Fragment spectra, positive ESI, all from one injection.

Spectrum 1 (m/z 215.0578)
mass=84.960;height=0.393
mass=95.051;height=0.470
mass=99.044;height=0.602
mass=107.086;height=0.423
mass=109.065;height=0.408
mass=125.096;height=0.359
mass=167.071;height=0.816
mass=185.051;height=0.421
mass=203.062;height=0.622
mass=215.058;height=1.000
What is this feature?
Small ions: 109.065 C7H9O+, 107.086 C8H11+, 99.044 C5H7O2+. Elutes at 44 s.

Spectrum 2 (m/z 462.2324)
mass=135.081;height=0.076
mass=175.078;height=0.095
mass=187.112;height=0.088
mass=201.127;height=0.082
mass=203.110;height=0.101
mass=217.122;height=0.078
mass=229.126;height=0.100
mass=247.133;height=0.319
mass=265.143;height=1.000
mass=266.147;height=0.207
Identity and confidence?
Likely formula C21H32O10 ([M+NH4]+, ion C21H36NO10+). This scan alone may not settle the call. (p = 0.84). Elutes at 97 s.
Candidates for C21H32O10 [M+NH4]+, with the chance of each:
36% dihydrophaseic acid 4-O-glucoside, CC(C=CC1(O)C2(C)COC1(C)CC(OC1OC(CO)C(O)C(O)C1O)C2)=CC(=O)O
9% CC1C2(OC3OC(CO)C(O)C(O)C3O)CC34CC(=O)OC3(CC(O)C4C)C1(C)CO2
55% not listed
Peak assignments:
187.112: C13H15O+
201.127: C14H17O+
217.122: C14H17O2+
247.133: C15H19O3+
265.143: C15H21O4+

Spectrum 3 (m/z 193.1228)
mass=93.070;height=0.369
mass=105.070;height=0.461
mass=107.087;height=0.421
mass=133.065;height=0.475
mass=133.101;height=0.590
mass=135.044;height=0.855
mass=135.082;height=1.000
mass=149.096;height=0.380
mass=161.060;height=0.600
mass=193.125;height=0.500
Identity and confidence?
Losses from the precursor: C2H4O2 to 133.101. Small ions: 149.096 C10H13O+, 133.101 C10H13+, 105.070 C8H9+, 93.070 C7H9+. Elutes at 121 s.

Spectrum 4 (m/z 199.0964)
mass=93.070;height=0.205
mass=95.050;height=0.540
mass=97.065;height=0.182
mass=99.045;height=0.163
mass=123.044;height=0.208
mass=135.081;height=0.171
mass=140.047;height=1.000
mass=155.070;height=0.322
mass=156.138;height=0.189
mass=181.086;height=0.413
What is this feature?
The ion is C10H15O4+. This scan alone may not settle the call. (p = 0.98). Elutes at 121 s.
Peak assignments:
93.070: C7H9+
95.050: C6H7O+
97.065: C6H9O+
99.045: C5H7O2+
123.044: C7H7O2+ (C3H8O2 lost)
140.047: C7H8O3+•
155.070: C8H11O3+ (C2H4O lost)
181.086: C10H13O3+ (H2O lost)

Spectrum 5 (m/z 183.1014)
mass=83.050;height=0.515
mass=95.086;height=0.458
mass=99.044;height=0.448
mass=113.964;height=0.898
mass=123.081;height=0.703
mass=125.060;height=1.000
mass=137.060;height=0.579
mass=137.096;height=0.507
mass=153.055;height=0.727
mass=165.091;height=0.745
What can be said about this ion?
Likely formula C10H14O3 ([M+H]+, ion C10H15O3+). (p = 0.76). Elutes at 124 s.
Peak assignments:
83.050: C5H7O+
95.086: C7H11+ (C3H4O3 lost)
99.044: C5H7O2+ (C5H8O lost)
125.060: C7H9O2+ (C3H6O lost)
137.060: C8H9O2+ (C2H6O lost)
137.096: C9H13O+ (CH2O2 lost)
153.055: C8H9O3+ (C2H6 lost)
165.091: C10H13O2+ (H2O lost)

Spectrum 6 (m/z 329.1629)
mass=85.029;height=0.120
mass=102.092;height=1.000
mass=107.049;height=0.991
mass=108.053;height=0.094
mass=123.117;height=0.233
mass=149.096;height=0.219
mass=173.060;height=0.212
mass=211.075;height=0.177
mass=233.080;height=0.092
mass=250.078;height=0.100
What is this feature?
Small ions: 149.096 C10H13O+, 123.117 C9H15+, 107.049 C7H7O+, 102.092 C5H12NO+, 85.029 C4H5O2+. Elutes at 133 s.

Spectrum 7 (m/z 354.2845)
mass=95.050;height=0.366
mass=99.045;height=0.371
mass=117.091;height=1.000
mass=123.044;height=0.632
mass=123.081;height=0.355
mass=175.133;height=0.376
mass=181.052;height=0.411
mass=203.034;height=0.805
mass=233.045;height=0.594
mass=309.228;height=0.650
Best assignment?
The ion is C17H40NO6+. This scan alone may not settle the call. Elutes at 175 s.

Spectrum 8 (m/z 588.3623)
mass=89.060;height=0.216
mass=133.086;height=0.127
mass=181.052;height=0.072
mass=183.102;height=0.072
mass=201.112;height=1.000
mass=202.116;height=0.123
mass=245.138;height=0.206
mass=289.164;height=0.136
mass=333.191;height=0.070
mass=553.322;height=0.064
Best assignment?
Small ions: 133.086 C6H13O3+, 89.060 C4H9O2+. Commonly read as 89.060 (polyethylene glycol unit), though other structures fit. Elutes at 195 s.

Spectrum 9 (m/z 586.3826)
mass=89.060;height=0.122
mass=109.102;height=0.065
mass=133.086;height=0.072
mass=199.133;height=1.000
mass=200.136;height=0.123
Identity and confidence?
Likely formula C27H52O12 ([M+NH4]+, ion C27H56NO12+). (p = 0.78). Elutes at 222 s.
Peak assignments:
89.060: C4H9O2+
109.102: C8H13+
133.086: C6H13O3+
199.133: C11H19O3+

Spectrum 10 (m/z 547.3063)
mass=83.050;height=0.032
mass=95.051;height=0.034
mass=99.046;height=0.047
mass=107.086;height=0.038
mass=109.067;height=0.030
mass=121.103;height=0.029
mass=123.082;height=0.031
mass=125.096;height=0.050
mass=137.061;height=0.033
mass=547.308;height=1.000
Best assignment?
Small ions: 107.086 C8H11+. Elutes at 222 s.

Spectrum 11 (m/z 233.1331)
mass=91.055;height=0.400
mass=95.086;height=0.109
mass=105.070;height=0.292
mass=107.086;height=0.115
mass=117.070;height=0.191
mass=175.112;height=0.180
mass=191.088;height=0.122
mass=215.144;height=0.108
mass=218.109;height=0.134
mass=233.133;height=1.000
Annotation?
The ion is C18H17+. Elutes at 230 s.

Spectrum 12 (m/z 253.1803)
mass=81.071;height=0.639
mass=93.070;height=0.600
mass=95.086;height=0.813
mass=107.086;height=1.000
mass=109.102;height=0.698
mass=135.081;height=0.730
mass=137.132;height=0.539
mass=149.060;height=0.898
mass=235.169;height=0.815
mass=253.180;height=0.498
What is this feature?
Likely formula C15H24O3 ([M+H]+, ion C15H25O3+). (p = 0.84). Elutes at 237 s.
Peak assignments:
93.070: C7H9+
95.086: C7H11+
107.086: C8H11+
109.102: C8H13+
137.132: C10H17+
235.169: C15H23O2+ (H2O lost)
253.180: C15H25O3+ (precursor)

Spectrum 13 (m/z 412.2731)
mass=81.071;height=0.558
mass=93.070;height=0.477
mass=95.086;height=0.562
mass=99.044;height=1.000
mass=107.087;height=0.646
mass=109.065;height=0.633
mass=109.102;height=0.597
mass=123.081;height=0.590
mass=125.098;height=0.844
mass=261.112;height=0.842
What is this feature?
Small ions: 109.102 C8H13+, 109.065 C7H9O+, 99.044 C5H7O2+, 95.086 C7H11+, 93.070 C7H9+, 81.071 C6H9+. Elutes at 242 s.

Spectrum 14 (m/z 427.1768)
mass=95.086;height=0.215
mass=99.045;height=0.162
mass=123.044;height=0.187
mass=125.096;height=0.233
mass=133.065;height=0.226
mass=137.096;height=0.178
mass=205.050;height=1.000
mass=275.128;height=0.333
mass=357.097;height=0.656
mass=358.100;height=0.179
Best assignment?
Small ions: 137.096 C9H13O+, 123.044 C7H7O2+, 99.045 C5H7O2+, 95.086 C7H11+. Elutes at 248 s.

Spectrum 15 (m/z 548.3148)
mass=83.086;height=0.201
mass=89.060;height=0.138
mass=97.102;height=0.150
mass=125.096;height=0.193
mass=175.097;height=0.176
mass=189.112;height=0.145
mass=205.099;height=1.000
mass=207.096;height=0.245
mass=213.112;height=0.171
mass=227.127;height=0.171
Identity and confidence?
Best ion formula, uncertain: C27H47O11+. The selected precursor is its M+1 isotope peak. (p = 0.63). Elutes at 266 s.

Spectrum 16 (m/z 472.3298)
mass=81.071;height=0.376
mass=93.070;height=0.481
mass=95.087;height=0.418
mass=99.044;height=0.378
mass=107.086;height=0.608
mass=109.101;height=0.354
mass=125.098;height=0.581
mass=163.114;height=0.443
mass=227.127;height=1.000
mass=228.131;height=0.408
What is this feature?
Small ions: 109.101 C8H13+, 107.086 C8H11+, 99.044 C5H7O2+, 93.070 C7H9+. Elutes at 268 s.

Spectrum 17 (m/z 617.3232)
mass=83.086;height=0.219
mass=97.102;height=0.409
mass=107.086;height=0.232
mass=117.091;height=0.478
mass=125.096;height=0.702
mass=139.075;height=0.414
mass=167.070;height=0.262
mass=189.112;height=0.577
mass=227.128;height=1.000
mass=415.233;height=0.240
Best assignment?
Small ions: 117.091 C6H13O2+, 107.086 C8H11+, 97.102 C7H13+, 83.086 C6H11+. Elutes at 270 s.

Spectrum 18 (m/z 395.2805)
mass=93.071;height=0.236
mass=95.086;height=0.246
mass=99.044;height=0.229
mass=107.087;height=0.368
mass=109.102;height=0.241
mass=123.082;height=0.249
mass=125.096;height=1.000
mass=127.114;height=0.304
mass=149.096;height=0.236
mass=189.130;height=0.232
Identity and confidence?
Best ion formula, uncertain: C23H39O5+. This ion alone may not settle the call. (p = 0.78). Elutes at 274 s.
Peak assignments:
95.086: C7H11+
99.044: C5H7O2+
109.102: C8H13+
149.096: C10H13O+

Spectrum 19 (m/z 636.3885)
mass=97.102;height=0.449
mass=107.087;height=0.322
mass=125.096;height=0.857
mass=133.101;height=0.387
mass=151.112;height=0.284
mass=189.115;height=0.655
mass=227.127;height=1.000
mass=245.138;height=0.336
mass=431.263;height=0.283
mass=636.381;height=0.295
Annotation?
Small ions: 151.112 C10H15O+, 133.101 C10H13+, 97.102 C7H13+. Elutes at 278 s.

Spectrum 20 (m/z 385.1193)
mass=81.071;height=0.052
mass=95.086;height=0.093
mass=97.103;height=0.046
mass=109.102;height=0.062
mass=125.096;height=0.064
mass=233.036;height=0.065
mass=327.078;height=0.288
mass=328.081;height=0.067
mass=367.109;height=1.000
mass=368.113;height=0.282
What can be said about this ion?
Losses from the precursor: H2O to 367.109. Small ions: 109.102 C8H13+, 95.086 C7H11+, 81.071 C6H9+. Ranked ion formulas (unconfirmed): C22H22ClO4+ (score 0.40, explains 79%). Elutes at 301 s.

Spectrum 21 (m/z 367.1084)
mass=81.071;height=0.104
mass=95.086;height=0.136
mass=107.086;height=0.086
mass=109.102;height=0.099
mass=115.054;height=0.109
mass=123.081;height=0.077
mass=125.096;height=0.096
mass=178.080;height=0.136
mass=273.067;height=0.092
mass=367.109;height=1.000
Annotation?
Small ions: 115.054 C9H7+, 109.102 C8H13+, 107.086 C8H11+, 95.086 C7H11+, 81.071 C6H9+. Elutes at 302 s.

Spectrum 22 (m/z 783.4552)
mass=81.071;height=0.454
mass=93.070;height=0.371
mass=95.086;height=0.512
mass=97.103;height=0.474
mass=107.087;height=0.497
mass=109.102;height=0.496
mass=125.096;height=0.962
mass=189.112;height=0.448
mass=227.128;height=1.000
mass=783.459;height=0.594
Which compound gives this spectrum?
Small ions: 109.102 C8H13+, 95.086 C7H11+, 93.070 C7H9+, 81.071 C6H9+. Elutes at 304 s.

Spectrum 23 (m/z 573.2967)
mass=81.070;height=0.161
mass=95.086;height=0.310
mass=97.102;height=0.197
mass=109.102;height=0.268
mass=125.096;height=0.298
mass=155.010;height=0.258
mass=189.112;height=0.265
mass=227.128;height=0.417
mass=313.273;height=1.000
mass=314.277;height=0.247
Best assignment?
Small ions: 109.102 C8H13+, 97.102 C7H13+, 95.086 C7H11+, 81.070 C6H9+. Elutes at 308 s.

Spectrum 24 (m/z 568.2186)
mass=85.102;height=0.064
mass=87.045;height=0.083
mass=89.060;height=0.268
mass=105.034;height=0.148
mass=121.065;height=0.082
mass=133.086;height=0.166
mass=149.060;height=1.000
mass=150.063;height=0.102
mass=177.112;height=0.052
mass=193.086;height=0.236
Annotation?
Likely formula C30H30O10 ([M+NH4]+, ion C30H34NO10+). (p = 0.88). Elutes at 318 s.
Candidates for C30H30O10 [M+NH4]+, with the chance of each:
18% O=C(OCCOCCOC(=O)c1ccccc1C(=O)OCCOCCOC(=O)c1ccccc1)c1ccccc1 (in silico)
82% not listed
Peak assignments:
85.102: C6H13+
87.045: C4H7O2+
89.060: C4H9O2+
105.034: C7H5O+
121.065: C8H9O+
133.086: C6H13O3+
149.060: C9H9O2+
177.112: C8H17O4+
193.086: C11H13O3+

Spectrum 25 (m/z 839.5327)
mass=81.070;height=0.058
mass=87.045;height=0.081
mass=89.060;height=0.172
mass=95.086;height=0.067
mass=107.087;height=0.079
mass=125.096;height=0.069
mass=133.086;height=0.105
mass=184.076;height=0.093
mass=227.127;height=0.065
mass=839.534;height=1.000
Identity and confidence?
Small ions: 133.086 C6H13O3+, 95.086 C7H11+, 89.060 C4H9O2+, 87.045 C4H7O2+, 81.070 C6H9+. Commonly read as 133.086 (polyethylene glycol unit), 89.060 (polyethylene glycol unit), though other structures fit. Elutes at 321 s.

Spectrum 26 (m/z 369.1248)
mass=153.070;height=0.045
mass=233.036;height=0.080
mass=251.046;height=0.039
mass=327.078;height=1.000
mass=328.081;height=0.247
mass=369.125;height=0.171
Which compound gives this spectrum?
Tentatively 2-Isopropylphenyl diphenyl phosphate, CC(C)c1ccccc1OP(=O)(Oc1ccccc1)Oc1ccccc1 (C21H21O4P, [M+H]+). Likely class: Organic phosphoric acids and derivatives. (p = 0.58). Elutes at 330 s.
Candidates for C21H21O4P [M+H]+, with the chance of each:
58% 2-Isopropylphenyl diphenyl phosphate, CC(C)c1ccccc1OP(=O)(Oc1ccccc1)Oc1ccccc1
6% diphenyl (4-propan-2-ylphenyl) phosphate, CC(C)c1ccc(OP(=O)(Oc2ccccc2)Oc2ccccc2)cc1
3% diphenyl (3-propan-2-ylphenyl) phosphate, CC(C)c1cccc(OP(=O)(Oc2ccccc2)Oc2ccccc2)c1
33% not listed
Peak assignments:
153.070: C12H9+
233.036: C12H10O3P+
327.078: C18H16O4P+ (C3H6 lost)
369.125: C21H22O4P+ (precursor)

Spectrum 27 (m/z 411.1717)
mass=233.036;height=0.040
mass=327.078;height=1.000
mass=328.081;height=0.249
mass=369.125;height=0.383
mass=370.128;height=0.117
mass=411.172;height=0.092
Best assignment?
Likely formula C24H27O4P ([M+H]+, ion C24H28O4P+). Likely class: Organic phosphoric acids and derivatives. (p = 1.00). Elutes at 341 s.
Candidates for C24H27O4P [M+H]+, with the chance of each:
18% Bis(2-isopropylphenyl) phenyl phosphate, CC(C)c1ccccc1OP(=O)(Oc1ccccc1)Oc1ccccc1C(C)C
82% not listed
Peak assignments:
233.036: C12H10O3P+
327.078: C18H16O4P+ (C6H12 lost)
369.125: C21H22O4P+ (C3H6 lost)
411.172: C24H28O4P+ (precursor)

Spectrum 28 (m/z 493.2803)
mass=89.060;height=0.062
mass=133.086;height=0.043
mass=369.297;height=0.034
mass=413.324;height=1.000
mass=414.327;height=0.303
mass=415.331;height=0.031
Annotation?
Likely CCCCCCCCCCCCCCOCCOCCOCCOCCOS(=O)(=O)O or a close isomer (C22H46O8S, [M+Na]+). Likely class: Organic sulfuric acids and derivatives. (p = 0.74). Elutes at 358 s.
Candidates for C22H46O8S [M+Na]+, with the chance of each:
74% CCCCCCCCCCCCCCOCCOCCOCCOCCOS(=O)(=O)O
26% not listed
Peak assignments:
89.060: C4H9O2+
133.086: C6H13O3+
413.324: C22H46NaO5+ (SO3 lost)

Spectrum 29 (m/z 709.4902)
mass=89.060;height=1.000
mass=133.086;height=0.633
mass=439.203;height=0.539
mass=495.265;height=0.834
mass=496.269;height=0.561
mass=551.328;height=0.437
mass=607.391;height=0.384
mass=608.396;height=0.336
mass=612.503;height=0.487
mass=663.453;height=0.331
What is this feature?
Small ions: 133.086 C6H13O3+, 89.060 C4H9O2+. Commonly read as 133.086 (polyethylene glycol unit), 89.060 (polyethylene glycol unit), though other structures fit. Elutes at 365 s.

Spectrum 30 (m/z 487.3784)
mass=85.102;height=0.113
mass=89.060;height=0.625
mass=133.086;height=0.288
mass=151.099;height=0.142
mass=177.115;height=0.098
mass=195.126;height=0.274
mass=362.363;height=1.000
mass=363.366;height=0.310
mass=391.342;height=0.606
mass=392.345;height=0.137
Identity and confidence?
Small ions: 151.099 C7H11N4+, 133.086 C6H13O3+, 89.060 C4H9O2+, 85.102 C6H13+. Commonly read as 133.086 (polyethylene glycol unit), 89.060 (polyethylene glycol unit), though other structures fit. Elutes at 365 s.

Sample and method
Listed for the study as a whole: Homo sapiens, environmental samples
Mass spectrometer: Orbitrap (Q-Exactive)
Preparation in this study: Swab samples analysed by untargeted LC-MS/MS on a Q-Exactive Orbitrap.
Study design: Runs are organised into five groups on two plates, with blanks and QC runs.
Material: swab
MassIVE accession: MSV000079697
